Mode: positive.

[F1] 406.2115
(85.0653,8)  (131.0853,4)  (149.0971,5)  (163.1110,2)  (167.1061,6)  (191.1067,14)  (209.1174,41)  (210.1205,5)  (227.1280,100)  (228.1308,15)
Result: Likely 12:4+3O fatty acyl hexoside, O=C(O)CC1CCC(=O)C1CC=CCCOC1OC(CO)C(O)C(O)C1O or a close isomer (C18H28O9, [M+NH4]+). Likely class: Fatty Acyls. Retention time: 0.4 min.
Ranked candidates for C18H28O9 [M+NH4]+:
- 12:4+3O fatty acyl hexoside, O=C(O)CC1CCC(=O)C1CC=CCCOC1OC(CO)C(O)C(O)C1O (0.34)
- beta-Glucopyranosyl-11-hydroxyjasmonic acid, CC(C=CCC1C(=O)CCC1CC(=O)O)OC1OC(CO)C(O)C(O)C1O (0.09)
- O=C(O)CC1CCC(=O)C1CC=CCCOC1C(CO)OC(O)C(O)C1O (0.06)
- CC(C=CCC1C(=O)CCC1CC(=O)O)OC1(O)C(CO)OCC(O)C1O (0.03)
- other (0.48)

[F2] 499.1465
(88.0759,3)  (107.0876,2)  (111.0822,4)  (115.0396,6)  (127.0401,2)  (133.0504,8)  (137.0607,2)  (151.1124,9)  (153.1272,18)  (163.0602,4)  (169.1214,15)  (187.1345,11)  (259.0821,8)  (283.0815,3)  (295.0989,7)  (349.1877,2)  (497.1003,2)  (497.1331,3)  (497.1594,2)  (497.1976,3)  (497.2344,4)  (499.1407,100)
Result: By mass alone: 151.1124 C10H15O+, 115.0396 C5H7O3+, 88.0759 C4H10NO+. No formula scored well. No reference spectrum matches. Retention time: 0.4 min.

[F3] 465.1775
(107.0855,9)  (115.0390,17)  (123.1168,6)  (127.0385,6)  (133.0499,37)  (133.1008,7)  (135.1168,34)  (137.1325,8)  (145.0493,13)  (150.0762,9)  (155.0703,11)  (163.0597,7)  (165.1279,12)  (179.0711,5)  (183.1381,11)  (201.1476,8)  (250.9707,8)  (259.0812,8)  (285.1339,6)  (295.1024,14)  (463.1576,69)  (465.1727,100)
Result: By mass alone: 165.1279 C11H17O+, 135.1168 C10H15+, 115.0390 C5H7O3+. No formula scored well. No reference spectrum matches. Retention time: 0.5 min.

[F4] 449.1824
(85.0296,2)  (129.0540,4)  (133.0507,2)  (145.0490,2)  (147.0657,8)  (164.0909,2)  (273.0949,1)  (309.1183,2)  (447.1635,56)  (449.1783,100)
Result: Fragments: 309.1183 C12H21O9+, 147.0657 C6H11O4+, 129.0540 C6H9O3+. Best ion formula, uncertain: C21H30NaO9+. Retention time: 0.5 min.

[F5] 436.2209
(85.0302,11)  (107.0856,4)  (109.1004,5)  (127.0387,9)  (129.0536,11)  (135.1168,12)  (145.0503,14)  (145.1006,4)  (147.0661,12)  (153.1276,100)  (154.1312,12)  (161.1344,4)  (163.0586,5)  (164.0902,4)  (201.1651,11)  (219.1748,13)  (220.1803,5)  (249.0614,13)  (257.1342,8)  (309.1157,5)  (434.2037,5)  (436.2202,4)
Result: Fragment formulas: 249.0614 C9H13O8+, 219.1748 C15H23O+, 153.1276 C10H17O+, 147.0661 C6H11O4+, 145.0503 C6H9O4+, 135.1168 C10H15+. C19H34NO10+; most likely C19H30O10 as [M+NH4]+. No structure assigned. Retention time: 0.6 min.
Ranked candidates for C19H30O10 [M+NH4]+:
- CC(C)C1=CC(OC2OC(COC(=O)CC(=O)O)C(O)C(O)C2O)C(C)(O)CC1 (0.05)
- CC(C)C1=C(OC2OC(COC(=O)CC(=O)O)C(O)C(O)C2O)CC(C)(O)CC1 (0.05)
- other (0.90)

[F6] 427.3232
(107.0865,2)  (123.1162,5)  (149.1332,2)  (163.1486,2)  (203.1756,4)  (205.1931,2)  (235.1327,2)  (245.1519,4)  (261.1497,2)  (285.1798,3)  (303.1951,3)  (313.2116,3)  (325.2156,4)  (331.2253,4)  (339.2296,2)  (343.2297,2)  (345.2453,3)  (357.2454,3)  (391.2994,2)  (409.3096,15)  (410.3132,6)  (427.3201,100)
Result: Precursor loses H2O to 409.3096, 2 H2O to 391.2994. Ion formula C28H43O3+; adduct and structure open. A better scan would help confirm this. Retention time: 4.6 min.

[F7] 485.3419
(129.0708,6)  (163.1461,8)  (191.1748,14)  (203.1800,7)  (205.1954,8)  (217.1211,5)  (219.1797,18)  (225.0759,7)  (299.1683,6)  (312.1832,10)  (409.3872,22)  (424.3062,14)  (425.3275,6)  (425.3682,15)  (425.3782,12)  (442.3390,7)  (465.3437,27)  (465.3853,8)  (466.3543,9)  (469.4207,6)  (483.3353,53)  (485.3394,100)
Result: By mass alone: 129.0708 C10H9+. No formula scored well. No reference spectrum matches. Retention time: 6.2 min.

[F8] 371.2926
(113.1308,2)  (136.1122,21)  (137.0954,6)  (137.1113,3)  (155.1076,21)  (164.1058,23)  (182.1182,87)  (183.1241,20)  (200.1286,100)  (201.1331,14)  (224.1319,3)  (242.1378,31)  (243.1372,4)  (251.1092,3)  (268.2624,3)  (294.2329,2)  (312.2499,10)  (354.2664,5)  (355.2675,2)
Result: C20H39N2O4+; most likely C20H35NO4 as [M+NH4]+. No structure assigned. A better scan would help confirm this. Retention time: 6.6 min.

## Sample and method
Species: Euphorbia hyssopifolia
Acquired on: Maxis II q-TOF
Study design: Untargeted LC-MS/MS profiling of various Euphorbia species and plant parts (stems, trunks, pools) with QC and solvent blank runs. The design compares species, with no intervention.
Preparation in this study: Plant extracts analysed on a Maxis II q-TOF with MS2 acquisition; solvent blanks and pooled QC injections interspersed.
Sample metadata: material: stem
Project: Various plant parts
